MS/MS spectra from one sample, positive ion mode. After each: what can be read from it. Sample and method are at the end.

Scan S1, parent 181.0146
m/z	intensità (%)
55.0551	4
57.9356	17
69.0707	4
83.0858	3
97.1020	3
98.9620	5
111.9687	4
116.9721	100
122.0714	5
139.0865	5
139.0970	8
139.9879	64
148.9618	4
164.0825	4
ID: Reads as inorganic or metal-containing ion. Estimated probability 0.80. Retention time: 552 s.

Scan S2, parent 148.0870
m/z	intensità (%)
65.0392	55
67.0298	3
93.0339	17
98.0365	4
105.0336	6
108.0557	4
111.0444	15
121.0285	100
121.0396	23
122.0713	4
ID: Ion formula probably C8H10N3+. Some main peaks are unassigned, so the spectrum may be mixed. Retention time: 552 s.

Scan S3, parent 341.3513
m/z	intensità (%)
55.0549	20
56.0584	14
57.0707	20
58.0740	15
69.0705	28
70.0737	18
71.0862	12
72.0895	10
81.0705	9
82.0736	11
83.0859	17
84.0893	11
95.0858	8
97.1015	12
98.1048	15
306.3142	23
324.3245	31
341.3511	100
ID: Precursor loses NH3 to 324.3245, H2O + NH3 to 306.3142. Fragments with one fitting formula: 97.1015 C7H13+, 95.0858 C7H11+, 83.0859 C6H11+, 81.0705 C6H9+, 71.0862 C5H11+, 69.0705 C5H9+, 57.0707 C4H9+, 55.0549 C4H7+. Retention time: 551 s.

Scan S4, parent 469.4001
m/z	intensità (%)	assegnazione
55.0550	12	C4H7+
57.0705	44	C4H9+
67.0549	7	C5H7+
69.0703	22	C5H9+
71.0861	40	C5H11+
83.0861	7	C6H11+
95.0859	15	C7H11+
109.1015	18	C8H13+
136.1119	72	C9H14N+
137.0960	12	C9H13O+
150.0908	24	C9H12NO+
155.1064	14	C9H15O2+
164.1069	18	C10H14NO+
168.1018	21	C9H14NO2+
182.1176	33	C10H16NO2+
210.1124	77	C11H16NO3+
228.1227	100	C11H18NO4+
428.2778	7
ID: Ion formula probably C27H53N2O4+. Estimated probability 0.56. Retention time: 548 s.

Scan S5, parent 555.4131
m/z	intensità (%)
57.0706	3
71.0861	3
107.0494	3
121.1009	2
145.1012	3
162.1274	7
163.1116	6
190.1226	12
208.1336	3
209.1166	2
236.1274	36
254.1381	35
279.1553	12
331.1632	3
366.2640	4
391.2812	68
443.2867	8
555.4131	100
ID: Fragments with one fitting formula: 162.1274 C11H16N+. Formula candidates: C27H60N2O7P+ 0.09. Retention time: 549 s.

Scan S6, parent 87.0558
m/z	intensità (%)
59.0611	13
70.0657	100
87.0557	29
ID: The ion is C3H7N2O+. This scan alone may not settle the call. Retention time: 540 s.

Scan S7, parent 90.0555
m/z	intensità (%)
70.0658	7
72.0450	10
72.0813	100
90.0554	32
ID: The ion is C3H8NO2+. Some main peaks are unassigned, so the spectrum may be mixed. Retention time: 557 s.

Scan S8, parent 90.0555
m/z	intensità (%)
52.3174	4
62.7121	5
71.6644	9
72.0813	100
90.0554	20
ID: The ion is C3H8NO2+. This scan alone may not settle the call. Some main peaks are unassigned, so the spectrum may be mixed. Retention time: 545 s.

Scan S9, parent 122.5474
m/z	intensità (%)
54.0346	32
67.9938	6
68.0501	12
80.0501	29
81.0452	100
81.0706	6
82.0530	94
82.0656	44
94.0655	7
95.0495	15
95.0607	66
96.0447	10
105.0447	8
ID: Unassigned. Retention time: 555 s.

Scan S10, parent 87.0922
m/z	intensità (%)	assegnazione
59.0611	9	C2H7N2+ (C2H4 lost)
60.0452	2
70.0657	50	C4H8N+ (NH3 lost)
87.0921	100	C4H11N2+ (precursor)
ID: [M+H]+ of C4H10N2; best candidate, uncertain: Piperazine, C1CNCCN1. Estimated probability 0.69. Retention time: 558 s.
Chance of each structure for C4H10N2 [M+H]+: 69% Piperazine, C1CNCCN1 | 4% pyrrolidin-3-amine, NC1CCNC1 | 27% not listed

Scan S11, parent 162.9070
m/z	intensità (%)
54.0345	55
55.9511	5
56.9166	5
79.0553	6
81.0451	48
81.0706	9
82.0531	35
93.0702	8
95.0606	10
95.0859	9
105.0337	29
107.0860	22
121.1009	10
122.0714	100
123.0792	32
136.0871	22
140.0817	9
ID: No confident match or formula. Retention time: 550 s.

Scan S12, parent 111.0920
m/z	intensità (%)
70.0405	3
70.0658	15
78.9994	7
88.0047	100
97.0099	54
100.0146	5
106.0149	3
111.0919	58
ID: Ion formula probably C6H11N2+. This spectrum alone may not be enough to confirm it. Some main peaks are unassigned, so the spectrum may be mixed. Retention time: 550 s.

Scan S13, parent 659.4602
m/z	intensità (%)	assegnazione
57.0706	14	C4H9+
71.0862	3	C5H11+
139.1229	13	C8H15N2+
177.1384	6	C11H17N2+
223.1437	25	C12H19N2O2+
269.1487	27	C11H22N2NaO4+
333.1412	15
334.1256	7	C15H21NNaO6+
335.2702	3
353.2069	4
357.2520	7	C20H34N2NaO2+
381.2727	5	C19H38N2NaO4+
417.2721	6	C22H38N2NaO4+
443.3242	2	C25H44N2NaO3+
465.3314	3
577.4565	7
599.4368	18
659.4593	100	C36H64N2NaO7+ (precursor)
ID: Ion formula probably C36H64N2NaO7+. Estimated probability 0.59. Retention time: 548 s.

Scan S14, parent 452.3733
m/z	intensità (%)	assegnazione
57.0706	36	C4H9+
71.0861	37	C5H11+
93.0702	5	C7H9+
95.0861	22	C7H11+
109.1016	18	C8H13+
119.0856	13	C9H11+
121.1012	5	C9H13+
134.0962	13	C9H12N+
136.1121	86	C9H14N+
137.0959	17	C9H13O+
150.0916	23	C9H12NO+
155.1064	15	C9H15O2+
164.1071	23	C10H14NO+
168.1022	23	C9H14NO2+
182.1175	36	C10H16NO2+
200.1276	8	C10H18NO3+
210.1124	83	C11H16NO3+
228.1226	100	C11H18NO4+
ID: Ion formula probably C27H50NO4+. Estimated probability 0.76. Retention time: 547 s.

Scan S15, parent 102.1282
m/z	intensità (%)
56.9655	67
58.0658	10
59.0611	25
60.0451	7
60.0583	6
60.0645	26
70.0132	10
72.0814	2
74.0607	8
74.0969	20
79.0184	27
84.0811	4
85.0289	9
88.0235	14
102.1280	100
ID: Ion formula probably C6H16N+. Some main peaks are unassigned, so the spectrum may be mixed. Retention time: 540 s.

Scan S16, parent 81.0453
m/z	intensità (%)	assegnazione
54.0346	100	C3H4N+ (HCN lost)
79.0546	4
81.0452	68	C4H5N2+ (precursor)
ID: Ion C4H5N2+, likely [M+H]+ of C4H4N2; structure open. This scan alone may not settle the call. Estimated probability 0.89. Retention time: 545 s.
Chance of each structure for C4H4N2 [M+H]+: 19% Pyrimidine, c1cncnc1 | 15% Pyrazine, c1cnccn1 | 6% Pyridazine, c1ccnnc1 | 60% not listed

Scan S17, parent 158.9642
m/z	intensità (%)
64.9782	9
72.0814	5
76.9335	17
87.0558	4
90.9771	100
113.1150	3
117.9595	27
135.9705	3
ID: Reads as inorganic or metal-containing ion. Estimated probability 0.80. Retention time: 557 s.

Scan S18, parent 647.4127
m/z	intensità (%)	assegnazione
57.0706	11	C4H9+
61.0485	3
71.0862	14	C5H11+
93.0708	3	C7H9+
105.0706	3	C8H9+
107.0854	3	C8H11+
161.0961	2	C11H13O+
175.1120	10	C12H15O+
189.1275	4	C13H17O+
207.9054	2
217.1224	9	C14H17O2+
235.1326	28	C14H19O3+
263.1271	20
281.1388	19	C15H21O5+
348.8563	2
475.2664	4	C25H40NaO7+
587.3889	3
647.4116	100	C35H60NaO9+ (precursor)
ID: Ion formula probably C35H60NaO9+. This scan alone may not settle the call. Estimated probability 0.74. Retention time: 553 s.

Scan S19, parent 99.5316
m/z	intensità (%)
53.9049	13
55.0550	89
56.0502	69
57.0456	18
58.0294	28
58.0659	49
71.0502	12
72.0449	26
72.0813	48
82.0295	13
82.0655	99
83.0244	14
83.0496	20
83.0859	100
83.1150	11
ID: Unknown. Retention time: 540 s.

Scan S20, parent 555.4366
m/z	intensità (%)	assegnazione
57.0706	7	C4H9+
71.0862	6	C5H11+
107.0495	12	C7H7O+
121.1013	7	C9H13+
145.1003	3
162.1279	12	C11H16N+
163.1114	18	C11H15O+
180.1379	4
190.1226	24	C12H16NO+
208.1337	11	C12H18NO2+
218.1176	4
236.1278	40	C13H18NO3+
254.1382	100	C13H20NO4+
254.1651	4
391.2806	19	C19H39N2O6+
ID: Ion formula probably C31H59N2O6+. Estimated probability 0.57. Retention time: 546 s.

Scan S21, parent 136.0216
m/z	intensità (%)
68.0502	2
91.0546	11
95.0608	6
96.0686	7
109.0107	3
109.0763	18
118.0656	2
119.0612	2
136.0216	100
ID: Ion formula probably C7H6NS+. This spectrum alone may not be enough to confirm it. Retention time: 550 s.

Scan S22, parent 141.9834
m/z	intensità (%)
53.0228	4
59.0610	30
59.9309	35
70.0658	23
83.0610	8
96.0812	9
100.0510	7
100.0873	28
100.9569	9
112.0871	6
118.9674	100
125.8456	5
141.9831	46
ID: Not annotated. Retention time: 556 s.

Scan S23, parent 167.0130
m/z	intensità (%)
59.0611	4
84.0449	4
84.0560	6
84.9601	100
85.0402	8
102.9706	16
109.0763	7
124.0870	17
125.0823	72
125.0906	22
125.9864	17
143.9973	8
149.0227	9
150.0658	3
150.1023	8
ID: Reads as inorganic or metal-containing ion. This scan alone may not settle the call. Estimated probability 0.78. Retention time: 557 s.

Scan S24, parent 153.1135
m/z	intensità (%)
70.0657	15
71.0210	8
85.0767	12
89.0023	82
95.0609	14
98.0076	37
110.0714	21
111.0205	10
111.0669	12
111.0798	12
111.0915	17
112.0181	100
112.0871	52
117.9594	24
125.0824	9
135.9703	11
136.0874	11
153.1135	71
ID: Ion formula probably C7H13N4+. Retention time: 555 s.

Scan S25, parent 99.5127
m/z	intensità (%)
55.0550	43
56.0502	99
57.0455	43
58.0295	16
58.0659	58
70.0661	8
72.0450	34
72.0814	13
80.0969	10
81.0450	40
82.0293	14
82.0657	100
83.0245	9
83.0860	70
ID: Unassigned. Retention time: 543 s.

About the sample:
MS platform: Q Exactive Plus
Study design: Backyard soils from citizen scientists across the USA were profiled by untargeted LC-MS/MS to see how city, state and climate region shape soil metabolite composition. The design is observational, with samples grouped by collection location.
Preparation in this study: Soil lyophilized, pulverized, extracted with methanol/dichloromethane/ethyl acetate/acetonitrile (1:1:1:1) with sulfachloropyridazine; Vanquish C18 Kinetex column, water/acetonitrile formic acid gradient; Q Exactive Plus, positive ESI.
Sample metadata: extract: methanol/dichloromethane/ethyl acetate/acetonitrile 1:1:1:1; state: OK; material: backyard soil; setting: city; method: C18 reverse phase, positive mode, Q Exactive Plus
Project: Universtiy of Oklahoma USA soils 2019
Tags: soil, citizen science
Repository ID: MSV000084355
